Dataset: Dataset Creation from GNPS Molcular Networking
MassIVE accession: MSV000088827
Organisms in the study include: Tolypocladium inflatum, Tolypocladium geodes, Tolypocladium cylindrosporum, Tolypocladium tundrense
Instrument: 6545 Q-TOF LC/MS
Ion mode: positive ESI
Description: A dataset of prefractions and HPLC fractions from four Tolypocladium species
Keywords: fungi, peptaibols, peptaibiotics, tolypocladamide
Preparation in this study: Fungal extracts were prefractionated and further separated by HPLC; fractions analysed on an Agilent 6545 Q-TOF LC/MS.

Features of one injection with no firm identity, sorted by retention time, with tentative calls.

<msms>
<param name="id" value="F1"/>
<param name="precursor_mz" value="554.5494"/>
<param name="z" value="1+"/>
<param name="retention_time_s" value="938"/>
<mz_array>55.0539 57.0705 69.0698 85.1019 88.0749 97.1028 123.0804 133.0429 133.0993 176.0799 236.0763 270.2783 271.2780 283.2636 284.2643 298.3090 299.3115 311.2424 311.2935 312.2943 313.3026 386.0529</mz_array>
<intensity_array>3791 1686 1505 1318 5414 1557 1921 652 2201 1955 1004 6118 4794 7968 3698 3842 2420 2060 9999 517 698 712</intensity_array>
<ion>"C4H7+" "C4H9+" "C5H9+" "C6H13+" "C4H10NO+" "" "C8H11O+" "" "" "" "" "C17H36NO+" "" "C18H35O2+" "" "C19H40NO+" "" "" "C20H39O2+" "" "" ""</ion>
</msms>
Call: Ion formula probably C35H72NO3+.
Chance of each structure for C35H71NO3 [M+H]+: 0.11 2-[2-hydroxyethyl(pentadecyl)amino]ethyl hexadecanoate, CCCCCCCCCCCCCCCC(=O)OCCN(CCO)CCCCCCCCCCCCCCC; 0.89 something else

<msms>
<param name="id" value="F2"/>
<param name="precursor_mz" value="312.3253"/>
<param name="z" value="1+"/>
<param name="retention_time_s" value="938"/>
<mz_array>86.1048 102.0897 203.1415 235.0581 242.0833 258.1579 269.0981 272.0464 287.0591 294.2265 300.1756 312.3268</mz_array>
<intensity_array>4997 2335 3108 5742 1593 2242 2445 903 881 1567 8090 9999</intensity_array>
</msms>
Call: Ion formula probably C20H42NO+. This scan alone may not settle the call. Much of the strong signal is not assigned to this ion.

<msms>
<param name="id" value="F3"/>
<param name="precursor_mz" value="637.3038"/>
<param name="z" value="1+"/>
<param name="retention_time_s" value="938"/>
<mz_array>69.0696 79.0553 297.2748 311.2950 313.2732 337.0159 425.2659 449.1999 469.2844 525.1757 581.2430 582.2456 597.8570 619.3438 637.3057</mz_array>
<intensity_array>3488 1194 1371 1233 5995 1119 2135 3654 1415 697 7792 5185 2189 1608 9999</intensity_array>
<ion>"C5H9+" "C3H8FO+" "" "" "" "" "" "" "" "C29H27FN2NaO5+" "C33H35FN2NaO5+ (loss of C4H8)" "C33H36FN2NaO5+•" "" "" "C37H43FN2NaO5+ (precursor)"</ion>
</msms>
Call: Likely CC(C)c1c(C(=O)Nc2ccccc2)c(-c2ccccc2)c(-c2ccc(F)cc2)n1CCC(O)CC(O)CC(=O)OC(C)(C)C (C37H43FN2O5, [M+Na]+).

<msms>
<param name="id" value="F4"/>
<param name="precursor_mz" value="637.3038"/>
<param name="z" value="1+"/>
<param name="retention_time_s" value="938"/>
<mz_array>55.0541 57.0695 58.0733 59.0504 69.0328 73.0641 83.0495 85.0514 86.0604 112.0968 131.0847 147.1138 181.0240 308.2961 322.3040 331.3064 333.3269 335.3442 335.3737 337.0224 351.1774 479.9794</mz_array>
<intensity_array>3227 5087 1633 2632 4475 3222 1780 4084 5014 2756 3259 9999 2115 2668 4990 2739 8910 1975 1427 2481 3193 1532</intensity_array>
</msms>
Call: By mass alone: 131.0847 C10H11+, 86.0604 C4H8NO+, 83.0495 C5H7O+, 57.0695 C4H9+, 55.0541 C4H7+. Formula: undetermined. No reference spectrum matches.

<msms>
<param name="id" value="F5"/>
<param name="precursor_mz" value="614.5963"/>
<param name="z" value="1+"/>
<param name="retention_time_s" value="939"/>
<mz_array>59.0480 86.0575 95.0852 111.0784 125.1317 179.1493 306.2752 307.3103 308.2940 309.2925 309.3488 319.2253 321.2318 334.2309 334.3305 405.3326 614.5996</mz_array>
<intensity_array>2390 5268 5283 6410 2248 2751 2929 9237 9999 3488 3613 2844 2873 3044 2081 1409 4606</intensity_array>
<ion>"" "" "C7H11+" "" "C9H17+" "" "" "C20H39N2+" "C20H38NO+" "" "" "" "" "" "" "" "C40H76N3O+ (precursor)"</ion>
</msms>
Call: Ion formula probably C40H76N3O+. This scan alone may not settle the call.
Chance of each structure for C40H75N3O [M+H]+: 0.29 CCCCCCCCC=CCCCCCCCC(=O)NCCN1CCN=C1CCCCCCCC=CCCCCCCCC; 0.71 something else

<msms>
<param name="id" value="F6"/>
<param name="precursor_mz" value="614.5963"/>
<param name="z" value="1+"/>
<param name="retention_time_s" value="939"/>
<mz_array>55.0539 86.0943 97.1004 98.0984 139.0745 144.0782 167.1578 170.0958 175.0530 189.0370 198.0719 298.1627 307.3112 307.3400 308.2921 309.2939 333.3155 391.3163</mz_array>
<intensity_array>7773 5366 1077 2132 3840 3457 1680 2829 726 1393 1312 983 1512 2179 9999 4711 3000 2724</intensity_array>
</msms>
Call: Ion formula probably C40H76N3O+.

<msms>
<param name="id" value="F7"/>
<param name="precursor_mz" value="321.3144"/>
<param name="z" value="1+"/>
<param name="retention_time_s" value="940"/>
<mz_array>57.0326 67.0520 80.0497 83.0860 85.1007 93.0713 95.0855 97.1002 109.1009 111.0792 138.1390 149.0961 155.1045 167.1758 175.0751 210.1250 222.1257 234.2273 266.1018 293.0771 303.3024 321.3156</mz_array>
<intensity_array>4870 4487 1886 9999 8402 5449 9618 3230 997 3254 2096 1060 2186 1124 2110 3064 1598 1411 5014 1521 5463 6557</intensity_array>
<ion>"C3H5O+" "" "" "C6H11+" "C6H13+" "" "C7H11+" "C7H13+" "C8H13+" "" "" "" "" "" "" "" "" "" "" "" "C22H39+ (loss of H2O)" "C22H41O+ (precursor)"</ion>
</msms>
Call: Ion formula probably C22H41O+.

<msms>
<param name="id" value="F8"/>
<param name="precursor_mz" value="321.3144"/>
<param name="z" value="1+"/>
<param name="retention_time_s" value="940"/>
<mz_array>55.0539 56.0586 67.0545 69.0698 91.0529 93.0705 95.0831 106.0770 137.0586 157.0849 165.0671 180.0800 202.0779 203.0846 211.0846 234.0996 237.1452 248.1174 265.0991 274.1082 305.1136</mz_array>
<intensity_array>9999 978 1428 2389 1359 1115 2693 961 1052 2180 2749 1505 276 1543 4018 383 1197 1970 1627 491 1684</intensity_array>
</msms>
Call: Ion formula probably C22H41O+. Much of the strong signal is not assigned to this ion.

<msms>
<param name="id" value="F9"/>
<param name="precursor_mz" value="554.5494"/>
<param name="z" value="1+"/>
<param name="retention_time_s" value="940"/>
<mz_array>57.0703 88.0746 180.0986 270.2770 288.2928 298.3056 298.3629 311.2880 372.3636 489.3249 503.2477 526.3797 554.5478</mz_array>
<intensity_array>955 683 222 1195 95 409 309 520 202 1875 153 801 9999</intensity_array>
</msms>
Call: Ion formula probably C35H72NO3+. This scan alone may not settle the call.

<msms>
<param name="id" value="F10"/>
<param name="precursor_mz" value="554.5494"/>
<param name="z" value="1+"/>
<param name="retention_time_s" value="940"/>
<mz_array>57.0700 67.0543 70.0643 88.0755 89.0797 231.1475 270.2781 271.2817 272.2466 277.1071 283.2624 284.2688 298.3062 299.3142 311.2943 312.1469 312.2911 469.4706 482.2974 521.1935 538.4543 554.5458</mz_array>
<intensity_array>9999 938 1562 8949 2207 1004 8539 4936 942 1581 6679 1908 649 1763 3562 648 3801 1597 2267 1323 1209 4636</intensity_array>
<ion>"C4H9+" "C5H7+" "C4H8N+" "C4H10NO+" "" "" "C17H36NO+" "" "" "" "C18H35O2+" "" "" "" "C20H39O2+" "" "C19H38NO2+" "" "" "" "" "C35H72NO3+ (precursor)"</ion>
</msms>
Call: Ion formula probably C35H72NO3+.

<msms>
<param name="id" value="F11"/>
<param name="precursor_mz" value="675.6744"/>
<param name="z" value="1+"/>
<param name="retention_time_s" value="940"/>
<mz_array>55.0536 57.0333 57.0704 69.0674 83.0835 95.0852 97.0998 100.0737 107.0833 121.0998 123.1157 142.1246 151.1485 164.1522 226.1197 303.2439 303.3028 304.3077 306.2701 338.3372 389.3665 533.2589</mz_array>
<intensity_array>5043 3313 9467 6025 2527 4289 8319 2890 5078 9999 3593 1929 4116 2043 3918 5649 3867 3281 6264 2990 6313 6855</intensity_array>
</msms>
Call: Ion formula probably C44H87N2O2+. This ion alone may not settle the call.

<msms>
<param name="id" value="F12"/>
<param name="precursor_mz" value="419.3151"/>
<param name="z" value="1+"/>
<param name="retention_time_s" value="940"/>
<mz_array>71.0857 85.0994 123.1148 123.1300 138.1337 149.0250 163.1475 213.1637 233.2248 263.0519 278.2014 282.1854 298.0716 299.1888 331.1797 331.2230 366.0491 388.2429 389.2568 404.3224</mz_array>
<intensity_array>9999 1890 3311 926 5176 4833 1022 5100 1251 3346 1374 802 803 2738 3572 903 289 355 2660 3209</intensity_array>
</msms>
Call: Ion C26H43O4+, likely [M+H]+ of C26H42O4; structure open. Much of the strong signal is not assigned to this ion.

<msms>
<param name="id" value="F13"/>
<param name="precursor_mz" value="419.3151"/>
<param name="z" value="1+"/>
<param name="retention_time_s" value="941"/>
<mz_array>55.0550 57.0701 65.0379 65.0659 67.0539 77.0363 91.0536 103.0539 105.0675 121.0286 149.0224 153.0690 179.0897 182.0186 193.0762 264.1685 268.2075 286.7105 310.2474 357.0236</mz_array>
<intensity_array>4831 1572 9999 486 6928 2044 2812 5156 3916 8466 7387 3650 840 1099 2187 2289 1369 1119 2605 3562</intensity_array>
<ion>"C4H7+" "C4H9+" "C5H5+" "" "C5H7+" "" "C7H7+" "C8H7+" "" "C7H5O2+" "C8H5O3+" "C12H9+" "" "" "" "" "" "" "" ""</ion>
</msms>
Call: Ion formula probably C26H43O4+.
Chance of each structure for C26H42O4 [M+H]+: 0.11 Octyl decyl phthalate, CCCCCCCCCCOC(=O)c1ccccc1C(=O)OCCCCCCCC; 0.06 Dinonyl phthalate, CCCCCCCCCOC(=O)c1ccccc1C(=O)OCCCCCCCCC; 0.05 Diisononyl phthalate, CC(C)CCCCCCOC(=O)c1ccccc1C(=O)OCCCCCCC(C)C; 0.78 something else

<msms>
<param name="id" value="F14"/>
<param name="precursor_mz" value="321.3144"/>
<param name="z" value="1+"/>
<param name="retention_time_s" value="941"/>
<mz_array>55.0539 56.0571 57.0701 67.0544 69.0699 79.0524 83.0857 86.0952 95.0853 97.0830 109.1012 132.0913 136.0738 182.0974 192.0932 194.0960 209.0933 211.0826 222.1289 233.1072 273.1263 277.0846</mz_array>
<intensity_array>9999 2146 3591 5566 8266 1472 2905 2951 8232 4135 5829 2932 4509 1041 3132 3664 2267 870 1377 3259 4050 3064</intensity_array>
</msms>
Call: By mass alone: 109.1012 C8H13+, 95.0853 C7H11+, 83.0857 C6H11+, 69.0699 C5H9+, 67.0544 C5H7+, 57.0701 C4H9+, 55.0539 C4H7+. Formula: undetermined. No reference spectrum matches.

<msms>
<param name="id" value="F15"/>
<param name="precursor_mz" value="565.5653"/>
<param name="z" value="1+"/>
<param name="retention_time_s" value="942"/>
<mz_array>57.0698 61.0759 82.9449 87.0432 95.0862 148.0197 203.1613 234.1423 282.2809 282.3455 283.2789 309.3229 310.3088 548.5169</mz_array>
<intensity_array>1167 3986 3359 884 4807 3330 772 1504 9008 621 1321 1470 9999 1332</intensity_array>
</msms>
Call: Ion formula probably C36H73N2O2+.

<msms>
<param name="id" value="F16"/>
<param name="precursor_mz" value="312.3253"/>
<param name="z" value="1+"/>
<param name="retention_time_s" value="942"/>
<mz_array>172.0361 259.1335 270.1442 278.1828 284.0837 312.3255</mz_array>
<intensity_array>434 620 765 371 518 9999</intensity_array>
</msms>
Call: Ion formula probably C20H42NO+. This scan alone may not settle the call.

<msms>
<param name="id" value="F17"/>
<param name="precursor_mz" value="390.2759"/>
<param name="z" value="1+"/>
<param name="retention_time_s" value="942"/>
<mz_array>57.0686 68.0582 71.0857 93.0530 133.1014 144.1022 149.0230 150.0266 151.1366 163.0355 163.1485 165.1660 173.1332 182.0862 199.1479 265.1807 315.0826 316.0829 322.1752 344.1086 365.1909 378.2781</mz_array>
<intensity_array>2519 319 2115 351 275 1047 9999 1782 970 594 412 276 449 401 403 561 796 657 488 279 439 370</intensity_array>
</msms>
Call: By mass alone: 144.1022 C7H14NO2+, 71.0857 C5H11+. Formula candidates: C20H41NO4P+ (score 0.11, explains 50%). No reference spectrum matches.

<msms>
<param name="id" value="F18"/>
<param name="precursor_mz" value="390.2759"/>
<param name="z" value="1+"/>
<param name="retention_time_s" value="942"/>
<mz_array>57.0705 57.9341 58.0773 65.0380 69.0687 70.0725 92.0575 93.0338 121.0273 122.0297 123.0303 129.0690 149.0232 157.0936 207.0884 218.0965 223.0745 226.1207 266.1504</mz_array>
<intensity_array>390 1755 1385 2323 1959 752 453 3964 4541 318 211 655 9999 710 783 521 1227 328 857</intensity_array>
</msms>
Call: By mass alone: 129.0690 C10H9+, 93.0338 C6H5O+, 65.0380 C5H5+. Formula candidates: C20H41NO4P+ (score 0.17, explains 66%). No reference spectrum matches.

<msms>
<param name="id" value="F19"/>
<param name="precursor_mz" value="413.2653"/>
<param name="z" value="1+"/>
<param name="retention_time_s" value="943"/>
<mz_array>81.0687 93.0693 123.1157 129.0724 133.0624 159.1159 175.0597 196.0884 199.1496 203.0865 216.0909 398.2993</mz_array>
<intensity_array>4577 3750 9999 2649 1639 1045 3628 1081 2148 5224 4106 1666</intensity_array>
<ion>"C6H9+" "C7H9+" "C9H15+" "" "C7H10NaO+" "C12H15+" "" "C14H12O+•" "" "" "" ""</ion>
</msms>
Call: Ion formula probably C24H38NaO4+. This scan alone may not settle the call.

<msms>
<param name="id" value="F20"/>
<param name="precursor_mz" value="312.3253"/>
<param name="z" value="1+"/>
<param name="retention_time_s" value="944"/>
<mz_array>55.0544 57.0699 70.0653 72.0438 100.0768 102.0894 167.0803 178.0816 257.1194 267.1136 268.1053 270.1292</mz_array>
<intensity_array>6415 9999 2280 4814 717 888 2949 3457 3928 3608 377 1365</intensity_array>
<ion>"C4H7+" "C4H9+" "C4H8N+" "C3H6NO+" "" "" "" "" "" "" "" ""</ion>
</msms>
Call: Ion formula probably C20H42NO+.
Chance of each structure for C20H41NO [M+H]+: 0.06 Icosanamide, CCCCCCCCCCCCCCCCCCCC(N)=O; 0.04 4-hexadecylmorpholine, CCCCCCCCCCCCCCCCN1CCOCC1; 0.03 N-octadecylacetamide, CCCCCCCCCCCCCCCCCCNC(C)=O; 0.87 something else

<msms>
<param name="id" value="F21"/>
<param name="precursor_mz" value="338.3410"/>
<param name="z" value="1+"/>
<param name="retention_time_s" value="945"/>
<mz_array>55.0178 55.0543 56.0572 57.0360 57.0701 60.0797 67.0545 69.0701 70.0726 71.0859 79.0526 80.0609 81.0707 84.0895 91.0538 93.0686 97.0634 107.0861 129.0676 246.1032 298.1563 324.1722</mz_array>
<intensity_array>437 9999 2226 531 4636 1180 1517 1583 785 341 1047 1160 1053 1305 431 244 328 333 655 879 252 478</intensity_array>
<ion>"C3H3O+" "C4H7+" "" "" "C4H9+" "C3H10N+" "C5H7+" "C5H9+" "" "" "" "" "C6H9+" "" "C7H7+" "" "" "" "" "" "" ""</ion>
</msms>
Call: Ion C22H44NO+, likely [M+H]+ of C22H43NO; structure open.

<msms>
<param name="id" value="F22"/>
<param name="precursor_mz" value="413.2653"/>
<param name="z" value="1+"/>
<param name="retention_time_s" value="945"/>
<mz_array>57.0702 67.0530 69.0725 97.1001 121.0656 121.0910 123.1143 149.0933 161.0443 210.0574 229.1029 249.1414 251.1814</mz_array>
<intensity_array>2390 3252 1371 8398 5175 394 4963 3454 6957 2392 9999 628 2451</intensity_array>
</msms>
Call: The ion is C24H38NaO4+. This scan alone may not settle the call.
